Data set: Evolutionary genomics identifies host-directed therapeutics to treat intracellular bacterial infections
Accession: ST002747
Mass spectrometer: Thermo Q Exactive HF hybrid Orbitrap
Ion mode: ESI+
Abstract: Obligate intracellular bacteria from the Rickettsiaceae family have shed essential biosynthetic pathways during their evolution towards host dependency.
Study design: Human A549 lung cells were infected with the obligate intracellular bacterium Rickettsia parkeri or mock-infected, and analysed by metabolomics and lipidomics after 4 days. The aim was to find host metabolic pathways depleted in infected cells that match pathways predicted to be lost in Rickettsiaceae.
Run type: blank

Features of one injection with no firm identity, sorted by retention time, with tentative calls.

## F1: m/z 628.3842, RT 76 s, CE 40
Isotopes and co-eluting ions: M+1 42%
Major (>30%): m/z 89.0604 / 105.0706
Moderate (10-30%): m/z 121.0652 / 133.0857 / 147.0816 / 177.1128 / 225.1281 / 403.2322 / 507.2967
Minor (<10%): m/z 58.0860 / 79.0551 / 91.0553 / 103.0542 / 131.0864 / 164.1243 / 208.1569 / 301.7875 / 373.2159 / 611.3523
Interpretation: Best ion formula, uncertain: C36H54NO8+. Confidence 0.78.

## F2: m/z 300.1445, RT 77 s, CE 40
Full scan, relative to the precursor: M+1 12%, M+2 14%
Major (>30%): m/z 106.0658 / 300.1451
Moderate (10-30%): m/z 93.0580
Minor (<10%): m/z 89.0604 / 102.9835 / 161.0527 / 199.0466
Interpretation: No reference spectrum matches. Candidate ion formulas, none certain: C14H22NO6+, score 0.58. Under C14H22NO6+: peaks explained: 106.0658 C7H8N+, 89.0604 C4H9O2+.

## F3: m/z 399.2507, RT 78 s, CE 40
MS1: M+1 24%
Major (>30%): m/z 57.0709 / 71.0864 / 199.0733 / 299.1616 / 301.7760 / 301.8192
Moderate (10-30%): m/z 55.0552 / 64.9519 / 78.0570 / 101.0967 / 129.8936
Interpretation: Fragment formulas: 71.0864 C5H11+, 57.0709 C4H9+. [M+H]+ of C18H39O7P; best candidate, uncertain: Tri(butoxyethyl)phosphate, CCCCOCCOP(=O)(OCCOCCCC)OCCOCCCC.

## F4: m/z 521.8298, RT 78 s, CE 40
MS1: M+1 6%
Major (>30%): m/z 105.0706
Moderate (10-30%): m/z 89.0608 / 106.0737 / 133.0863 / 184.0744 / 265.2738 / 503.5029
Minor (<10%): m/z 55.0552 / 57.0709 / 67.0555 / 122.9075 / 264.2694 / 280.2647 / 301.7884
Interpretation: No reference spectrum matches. No formula scored well. Low-mass fragments fit 133.0863 C6H13O3+, 105.0706 C8H9+, 89.0608 C4H9O2+.

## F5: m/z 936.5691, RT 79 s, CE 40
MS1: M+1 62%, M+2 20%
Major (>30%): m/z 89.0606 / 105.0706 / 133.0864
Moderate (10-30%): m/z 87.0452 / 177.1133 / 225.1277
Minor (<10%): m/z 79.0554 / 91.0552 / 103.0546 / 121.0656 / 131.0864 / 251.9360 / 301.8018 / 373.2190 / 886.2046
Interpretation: Fragment formulas: 133.0864 C6H13O3+, 105.0706 C8H9+, 89.0606 C4H9O2+. Best ion formula, uncertain: C50H82NO15+. Confidence 0.53.

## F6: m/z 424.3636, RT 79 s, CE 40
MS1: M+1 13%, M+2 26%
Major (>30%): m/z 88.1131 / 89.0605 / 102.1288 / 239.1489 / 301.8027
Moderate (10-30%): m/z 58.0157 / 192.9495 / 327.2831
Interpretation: Best ion formula, uncertain: C22H50NO6+. Class: Organooxygen compounds. Confidence 0.72.

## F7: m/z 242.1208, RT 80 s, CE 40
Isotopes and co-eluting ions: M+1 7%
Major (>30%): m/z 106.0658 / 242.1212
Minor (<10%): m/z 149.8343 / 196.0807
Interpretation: Assigned ions: 196.0807 C10H14NOS+, 106.0658 C7H8N+. Best ion formula, uncertain: C12H20NO2S+. Confidence 0.61.

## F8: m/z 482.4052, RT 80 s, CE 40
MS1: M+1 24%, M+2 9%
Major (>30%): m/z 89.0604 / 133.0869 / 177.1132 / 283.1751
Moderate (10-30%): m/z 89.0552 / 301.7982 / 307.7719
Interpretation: C25H56NO7+; most likely C25H52O7 as [M+NH4]+. No structure assigned. Class: Organooxygen compounds. A better scan would help confirm this. Confidence 0.91.
Structure candidates for C25H52O7 [M+NH4]+, most likely first: CCCCCCCCCCCCCOCCOCCOCCOCCOCCOCCO (0.23) | CCCCCCCCCCCC(C)OCCOCCOCCOCCOCCOCCO (in silico) (0.05) | none of these (0.72)

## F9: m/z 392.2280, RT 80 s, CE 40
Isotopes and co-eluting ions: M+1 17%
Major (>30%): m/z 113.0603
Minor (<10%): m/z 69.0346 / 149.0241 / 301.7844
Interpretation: Fragment formulas: 113.0603 C6H9O2+, 69.0346 C4H5O+. [M+NH4]+ of C18H30O8; a weak lead is C=C(C)C(=O)OCCOCCOCCOCCOCCOC(=O)C(=C)C or something close to it. Confidence 0.52.
Structure candidates for C18H30O8 [M+NH4]+, most likely first: C=C(C)C(=O)OCCOCCOCCOCCOCCOC(=O)C(=C)C (0.37) | none of these (0.63)

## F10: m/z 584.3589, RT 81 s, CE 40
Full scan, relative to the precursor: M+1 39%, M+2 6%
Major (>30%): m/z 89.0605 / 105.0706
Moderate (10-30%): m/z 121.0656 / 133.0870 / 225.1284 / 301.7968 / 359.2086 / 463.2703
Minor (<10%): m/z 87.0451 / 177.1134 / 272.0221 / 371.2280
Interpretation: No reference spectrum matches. No formula scored well. Low-mass fragments fit 133.0870 C6H13O3+, 105.0706 C8H9+, 89.0605 C4H9O2+.

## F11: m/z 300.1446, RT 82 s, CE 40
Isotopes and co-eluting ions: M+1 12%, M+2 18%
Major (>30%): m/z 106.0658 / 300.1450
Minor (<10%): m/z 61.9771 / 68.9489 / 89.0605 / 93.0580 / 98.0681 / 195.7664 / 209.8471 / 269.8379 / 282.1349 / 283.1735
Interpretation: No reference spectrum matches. Candidate ion formulas, none certain: C14H22NO6+, score 0.91. If right, neutral C14H21NO6, [M+H]+. Under C14H22NO6+: assigned ions: 282.1349 C14H20NO5+, 106.0658 C7H8N+, 89.0605 C4H9O2+.

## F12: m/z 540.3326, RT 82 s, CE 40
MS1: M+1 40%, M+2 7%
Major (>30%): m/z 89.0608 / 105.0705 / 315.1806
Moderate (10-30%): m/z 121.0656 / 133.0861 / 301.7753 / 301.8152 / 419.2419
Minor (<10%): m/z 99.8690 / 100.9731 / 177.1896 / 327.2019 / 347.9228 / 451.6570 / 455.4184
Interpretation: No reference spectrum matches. Candidate ion formulas, none certain: C27H51NNaO6S+, score 0.13. Low-mass fragments fit 121.0656 C8H9O+, 105.0705 C8H9+, 89.0608 C4H9O2+.

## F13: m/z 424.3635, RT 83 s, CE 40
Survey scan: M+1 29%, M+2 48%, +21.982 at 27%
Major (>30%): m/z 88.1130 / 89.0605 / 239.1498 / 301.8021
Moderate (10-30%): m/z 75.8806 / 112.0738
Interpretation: Best ion formula, uncertain: C22H50NO6+. Class: Organooxygen compounds. Confidence 0.89.

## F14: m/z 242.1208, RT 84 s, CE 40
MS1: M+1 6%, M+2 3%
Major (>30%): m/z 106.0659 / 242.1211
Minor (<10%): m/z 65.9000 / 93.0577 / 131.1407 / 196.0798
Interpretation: C12H20NO2S+; most likely C12H19NO2S as [M+H]+. No structure assigned. A better scan would help confirm this. Confidence 0.90.

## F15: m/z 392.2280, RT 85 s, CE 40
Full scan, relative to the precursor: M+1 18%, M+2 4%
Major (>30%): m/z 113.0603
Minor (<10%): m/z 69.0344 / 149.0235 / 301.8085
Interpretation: Fragments: 113.0603 C6H9O2+, 69.0344 C4H5O+. [M+NH4]+ of C18H30O8; a weak lead is C=C(C)C(=O)OCCOCCOCCOCCOCCOC(=O)C(=C)C or something close to it. Confidence 0.52.
Structure candidates for C18H30O8 [M+NH4]+, most likely first: C=C(C)C(=O)OCCOCCOCCOCCOCCOC(=O)C(=C)C (0.37) | none of these (0.63)
